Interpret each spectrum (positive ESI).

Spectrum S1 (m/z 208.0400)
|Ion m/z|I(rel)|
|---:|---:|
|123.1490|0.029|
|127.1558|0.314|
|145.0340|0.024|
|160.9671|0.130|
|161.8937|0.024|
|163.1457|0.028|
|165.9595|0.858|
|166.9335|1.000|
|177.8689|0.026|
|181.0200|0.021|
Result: Likely inorganic or metal-containing ion. Elutes at 1396 s.

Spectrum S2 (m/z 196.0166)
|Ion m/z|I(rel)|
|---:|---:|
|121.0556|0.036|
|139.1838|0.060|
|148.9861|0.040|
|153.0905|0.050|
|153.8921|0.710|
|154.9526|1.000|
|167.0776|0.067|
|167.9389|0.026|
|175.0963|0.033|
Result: Likely inorganic or metal-containing ion. This scan alone may not settle the call. Elutes at 1396 s.

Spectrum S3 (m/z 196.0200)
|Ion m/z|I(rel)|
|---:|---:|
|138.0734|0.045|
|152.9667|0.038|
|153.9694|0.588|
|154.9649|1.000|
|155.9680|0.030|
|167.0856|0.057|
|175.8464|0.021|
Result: Likely inorganic or metal-containing ion. This scan alone may not settle the call. Elutes at 1395 s.

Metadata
Source: Thalassiosira pseudonana
MS platform: Thermo Scientific LTQ FT Ultra
Run details: extract: 90:10 water:acetonitrile; method: reverse phase LC, LTQ FT Ultra, ESI positive
Dataset: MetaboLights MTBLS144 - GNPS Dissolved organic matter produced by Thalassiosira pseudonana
Keywords: Thalassiosira pseudonana
MassIVE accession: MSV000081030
